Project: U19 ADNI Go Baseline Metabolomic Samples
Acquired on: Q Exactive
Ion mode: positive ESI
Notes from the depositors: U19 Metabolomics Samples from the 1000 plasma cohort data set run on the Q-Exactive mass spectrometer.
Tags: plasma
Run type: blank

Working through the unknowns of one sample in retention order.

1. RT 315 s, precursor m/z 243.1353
57.034 8 C3H5O+
57.071 15 C4H9+
67.055 9 C5H7+
69.071 10 C5H9+
71.050 5 C4H7O+
71.086 10 C5H11+
81.070 16 C6H9+
83.086 9 C6H11+
85.065 11 C5H9O+
90.977 7
93.071 5 C7H9+
95.086 20 C7H11+
97.102 11 C7H13+
99.081 11 C6H11O+
106.951 8
107.967 20
109.101 18 C8H13+
111.117 6 C8H15+
121.101 7 C9H13+
123.117 8 C9H15+
135.117 6 C10H15+
157.101 6 C12H13+
191.180 7
203.143 5 C14H19O+
226.180 4
227.143 8
227.201 10
243.135 100 C14H20NaO2+ precursor
Best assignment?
Composition C14H20NaO2+; not identified further. This ion alone may not settle the call.

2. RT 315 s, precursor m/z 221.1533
57.071 100 C4H9+ from *C(C)(C)C
58.074 6
90.977 6
119.086 5 C9H11+
137.060 11 C8H9O2+
137.096 5 C9H13O+
147.080 4 C10H11O+
151.075 6 C9H11O2+
165.091 25 C10H13O2+ from *C1=CC(=O)C=C(C(C)(C)C)C1=O
221.153 5 C14H21O2+ precursor
What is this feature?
Likely 2,6-Di-tert-butyl-1,4-benzoquinone, CC(C)(C)C1=CC(=O)C=C(C(C)(C)C)C1=O (C14H20O2, [M+H]+).
Structure candidates for C14H20O2 [M+H]+, most likely first: 0.80 2,6-Di-tert-butyl-1,4-benzoquinone, CC(C)(C)C1=CC(=O)C=C(C(C)(C)C)C1=O; 0.08 CC(C)(C)C1=CC(=O)C(C(C)(C)C)=CC1=O; 0.12 not listed

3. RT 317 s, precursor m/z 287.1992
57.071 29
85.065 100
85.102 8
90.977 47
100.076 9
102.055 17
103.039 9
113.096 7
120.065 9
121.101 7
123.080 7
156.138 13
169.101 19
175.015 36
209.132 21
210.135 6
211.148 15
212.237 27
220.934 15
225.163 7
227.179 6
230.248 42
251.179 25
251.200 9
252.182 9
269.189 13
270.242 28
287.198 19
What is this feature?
Tentative composition C19H27O2+. This scan alone may not settle the call.

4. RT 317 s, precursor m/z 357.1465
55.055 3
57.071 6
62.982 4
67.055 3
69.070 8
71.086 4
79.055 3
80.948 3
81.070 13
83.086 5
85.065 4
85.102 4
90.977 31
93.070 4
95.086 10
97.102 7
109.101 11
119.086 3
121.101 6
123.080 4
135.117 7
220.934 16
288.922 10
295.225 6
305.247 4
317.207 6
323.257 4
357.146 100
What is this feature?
By mass alone: 135.117 C10H15+, 123.080 C8H11O+, 121.101 C9H13+, 119.086 C9H11+, 109.101 C8H13+, 97.102 C7H13+, 95.086 C7H11+, 93.070 C7H9+, 85.102 C6H13+, 83.086 C6H11+, 81.070 C6H9+, 79.055 C6H7+, 69.070 C5H9+.

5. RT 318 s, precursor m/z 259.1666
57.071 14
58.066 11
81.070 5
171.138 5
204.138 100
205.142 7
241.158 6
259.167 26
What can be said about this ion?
Composition C15H24NaO2+; not identified further. This ion alone may not settle the call. Much of the strong signal is not assigned to this ion.

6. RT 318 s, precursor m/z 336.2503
57.071 10 C4H9+
71.086 5 C5H11+
80.948 10
81.019 100
81.070 6 C6H9+
85.102 4 C6H13+
89.060 9
90.977 5
94.027 21 C3H5NNaO+
95.086 5 C7H11+
108.042 8 C4H7NNaO+
109.101 7 C8H13+
123.081 4 C8H11O+
123.117 4 C9H15+
133.086 5
136.073 7 C6H11NNaO+
149.023 26
164.104 5 C8H15NNaO+
165.112 18
180.099 9 C8H15NNaO2+
194.115 11 C9H17NNaO2+
206.115 5 C10H17NNaO2+
207.029 7
220.131 47 C11H19NNaO2+
221.134 7
303.232 7
318.240 7 C18H33NNaO2+
336.250 14 C18H35NNaO3+ precursor
Best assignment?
Tentative composition C18H35NNaO3+. This ion alone may not settle the call.

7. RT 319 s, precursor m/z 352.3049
57.071 19 C4H9+
71.086 21 C5H11+
80.948 5
85.102 18 C6H13+
89.060 100
90.063 5
107.070 7 C4H11O3+
133.086 45
151.096 8 C6H15O4+
177.112 8
195.122 67 C8H19O5+
196.126 7
335.279 13
Which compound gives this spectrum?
[M+NH4]+ of C18H38O5; a weak lead is 2-[2-[2-(2-decoxyethoxy)ethoxy]ethoxy]ethanol, CCCCCCCCCCOCCOCCOCCOCCO or something close to it.
Structure candidates for C18H38O5 [M+NH4]+, most likely first: 0.61 2-[2-[2-(2-decoxyethoxy)ethoxy]ethoxy]ethanol, CCCCCCCCCCOCCOCCOCCOCCO; 0.07 2-[2-[2-[2-(8-methylnonoxy)ethoxy]ethoxy]ethoxy]ethanol, CC(C)CCCCCCCOCCOCCOCCOCCO; 0.32 not listed

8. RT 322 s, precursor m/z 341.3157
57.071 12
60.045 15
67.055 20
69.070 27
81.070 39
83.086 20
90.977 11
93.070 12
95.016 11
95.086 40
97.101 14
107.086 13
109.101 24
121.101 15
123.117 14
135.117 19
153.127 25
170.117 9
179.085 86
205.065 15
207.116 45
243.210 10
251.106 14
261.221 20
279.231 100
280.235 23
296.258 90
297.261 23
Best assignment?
Tentative composition C20H41N2O2+. This ion alone may not settle the call.

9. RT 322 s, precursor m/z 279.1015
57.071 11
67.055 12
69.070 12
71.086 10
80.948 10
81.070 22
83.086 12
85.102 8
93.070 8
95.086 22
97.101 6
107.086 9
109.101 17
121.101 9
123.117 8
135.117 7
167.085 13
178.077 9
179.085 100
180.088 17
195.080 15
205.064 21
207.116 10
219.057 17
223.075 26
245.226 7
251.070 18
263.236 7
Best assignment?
Tentative formulas, best first: C18H15O3+ (61% of fragment height). If C18H15O3+: assigned ions: 251.070 C16H11O3+, 223.075 C15H11O2+, 207.116 C16H15+, 205.064 C15H9O+, 195.080 C14H11O+, 179.085 C14H11+, 167.085 C13H11+, 93.070 C7H9+, 81.070 C6H9+, 67.055 C5H7+.

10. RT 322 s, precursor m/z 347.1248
57.071 5 C4H9+
64.978 2
69.071 4 C5H9+
80.948 11
81.070 5 C6H9+
82.945 4
83.086 5 C6H11+
85.065 2 C5H9O+
89.060 5
90.977 14
93.070 2 C7H9+
95.086 5 C7H11+
97.101 3 C7H13+
99.044 3 C5H7O2+
99.081 2 C6H11O+
107.086 3 C8H11+
109.101 6 C8H13+
121.101 2 C9H13+
123.080 2 C8H11O+
123.117 3 C9H15+
125.059 2 C7H9O2+
151.097 2
246.111 2
313.035 2
331.226 3
337.338 2
341.786 2
347.125 100 C20H20NaO4+ precursor
Annotation?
Ion C20H20NaO4+, likely [M+Na]+ of C20H20O4; structure open. This ion alone may not settle the call.

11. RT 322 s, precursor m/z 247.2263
57.071 74 C4H9+
58.074 4
59.050 24 C3H7O+
71.086 71 C5H11+
72.089 4
85.102 30 C6H13+
89.060 72
90.063 4
107.070 42 C4H11O3+
124.087 100
125.090 7
What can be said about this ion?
Composition C14H31O3+; not identified further.

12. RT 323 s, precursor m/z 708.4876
57.071 38 C4H9+ from *C(C)(C)C
87.044 21 C4H7O2+
89.060 100 C4H9O2+ from *CCOCCO
90.063 5
121.065 20 C8H9O+
131.070 8 C6H11O3+
133.086 54 C6H13O3+ from *CCOCCOCCO
147.080 9 C10H11O+
149.096 5 C10H13O+
165.091 8 C10H13O2+
177.112 10 C8H17O4+ from *CCOCCOCCOCCO
233.190 19 C16H25O+ from *CCOc1ccc(C(C)(C)CC(C)(C)C)cc1
277.216 24
278.218 7
Annotation?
Likely Octoxynol-11, CC(C)(C)CC(C)(C)c1ccc(OCCOCCOCCOCCOCCOCCOCCOCCOCCOCCOCCO)cc1 (C36H66O12, [M+NH4]+). Class: Benzene and substituted derivatives.
Structure candidates for C36H66O12 [M+NH4]+, most likely first: 0.75 Octoxynol-11, CC(C)(C)CC(C)(C)c1ccc(OCCOCCOCCOCCOCCOCCOCCOCCOCCOCCOCCO)cc1; 0.03 CCCCCCCCc1ccc(OCCOCCOCCOCCOCCOCCOCCOCCOCCOCCOCCO)cc1; 0.22 not listed

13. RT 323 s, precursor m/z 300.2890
55.055 15 C4H7+
57.071 28 C4H9+
67.055 12 C5H7+
69.070 41 C5H9+
71.086 15 C5H11+
81.070 25 C6H9+
83.086 45 C6H11+
85.102 10 C6H13+
93.070 10 C7H9+
95.086 33 C7H11+
97.065 11 C6H9O+
97.101 41 C7H13+
100.076 16 C5H10NO+
107.086 13 C8H11+
109.101 21 C8H13+
111.081 12 C7H11O+
111.117 22 C8H15+
114.091 15 C6H12NO+
121.101 20 C9H13+
123.117 14 C9H15+
128.107 10 C7H14NO+
135.117 28 C10H15+
149.132 18 C11H17+
163.148 12 C12H19+
247.241 31 C18H31+
265.252 26 C18H33O+
282.279 100
283.282 20
What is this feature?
Composition C18H38NO2+; not identified further. Class: Fatty Acyls.

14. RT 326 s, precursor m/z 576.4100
57.071 47 C4H9+
87.044 15 C4H7O2+
89.060 100 C4H9O2+
90.063 5
121.065 31 C8H9O+
131.070 4 C6H11O3+
133.086 63 C6H13O3+
134.089 4
147.080 14 C10H11O+
165.091 19 C10H13O2+
177.112 13 C8H17O4+
209.117 6 C12H17O3+
233.190 21 C16H25O+
234.193 4
277.216 30 C18H29O2+
278.219 6
321.242 6
Best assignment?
Tentatively Anapoe-X-114, CC(C)(C)CC(C)(C)c1ccc(OCCOCCOCCOCCOCCOCCOCCOCCO)cc1 (C30H54O9, [M+NH4]+).
Structure candidates for C30H54O9 [M+NH4]+, most likely first: 0.53 Anapoe-X-114, CC(C)(C)CC(C)(C)c1ccc(OCCOCCOCCOCCOCCOCCOCCOCCO)cc1; 0.11 CCCCCCCCc1ccc(OCCOCCOCCOCCOCCOCCOCCOCCO)cc1; 0.36 not listed

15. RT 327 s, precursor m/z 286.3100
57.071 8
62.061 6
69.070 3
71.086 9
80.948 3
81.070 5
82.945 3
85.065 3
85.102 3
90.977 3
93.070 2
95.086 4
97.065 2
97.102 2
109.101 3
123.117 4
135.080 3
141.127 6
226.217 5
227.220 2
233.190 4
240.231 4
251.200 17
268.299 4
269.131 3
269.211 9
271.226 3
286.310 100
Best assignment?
Tentative composition C18H40NO+.

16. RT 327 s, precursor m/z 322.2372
55.055 18 C4H7+
57.071 100 C4H9+
69.070 27 C5H9+
71.050 12 C4H7O+
71.086 74 C5H11+
81.070 12 C6H9+
83.086 30 C6H11+
85.102 75 C6H13+
89.060 98
95.086 29 C7H11+
97.101 24 C7H13+
99.081 12 C6H11O+
107.086 17 C8H11+
109.101 20 C8H13+
111.117 16 C8H15+
121.101 16 C9H13+
123.080 17 C8H11O+
123.117 17 C9H15+
133.086 23
149.132 10 C11H17+
151.096 67
221.117 13 C13H17O3+
263.199 11
277.216 18
282.315 21
305.210 18
305.268 15
322.241 50 C19H32NO3+ precursor
Best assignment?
Ion C19H32NO3+, likely [M+NH4]+ of C19H28O3; structure open.

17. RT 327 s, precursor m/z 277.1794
57.071 89 C4H9+
59.050 7 C3H7O+
71.086 23 C5H11+
80.948 13
81.070 5 C6H9+
83.086 8 C6H11+
85.102 20 C6H13+
90.977 5
103.076 5 C5H11O2+
137.060 6 C8H9O2+
149.023 5 C8H5O3+
161.059 5 C10H9O2+
161.096 100 C11H13O+
162.099 13
163.075 11 C10H11O2+
165.054 47 C9H9O3+
166.058 5
175.112 27 C12H15O+
179.106 34 C11H15O2+
180.110 4
193.122 4 C12H17O2+
203.106 68 C13H15O2+
204.110 10
219.057 14
219.138 9 C14H19O2+
221.117 96 C13H17O3+
222.120 16
277.179 9 C17H25O3+ precursor
What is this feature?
Ion C17H25O3+, likely [M+H]+ of C17H24O3; structure open.

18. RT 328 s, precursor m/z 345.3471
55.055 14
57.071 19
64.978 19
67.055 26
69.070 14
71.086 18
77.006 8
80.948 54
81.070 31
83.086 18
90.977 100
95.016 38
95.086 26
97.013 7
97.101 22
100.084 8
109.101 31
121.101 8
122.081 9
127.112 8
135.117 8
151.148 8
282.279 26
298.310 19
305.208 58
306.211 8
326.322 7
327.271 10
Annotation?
By mass alone: 135.117 C10H15+, 127.112 C8H15O+, 122.081 C4H12NO3+, 121.101 C9H13+, 109.101 C8H13+, 97.101 C7H13+, 95.086 C7H11+, 83.086 C6H11+, 81.070 C6H9+, 71.086 C5H11+, 69.070 C5H9+, 67.055 C5H7+.

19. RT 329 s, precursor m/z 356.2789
57.071 50 C4H9+ from *C(C)(C)C
89.060 32
93.070 7 C7H9+
121.065 62 C8H9O+
122.068 6
133.086 18
139.075 7 C8H11O2+
165.091 51 C10H13O2+
166.094 6
227.127 100 C12H19O4+ from *c1ccc(OCCOCCOCCO)cc1
228.131 16
Which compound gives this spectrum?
Likely CC(C)(C)CC(C)(C)c1ccc(OCCOCCOCCO)cc1 (C20H34O4, [M+NH4]+).
Structure candidates for C20H34O4 [M+NH4]+, most likely first: 0.72 CC(C)(C)CC(C)(C)c1ccc(OCCOCCOCCO)cc1; 0.28 not listed
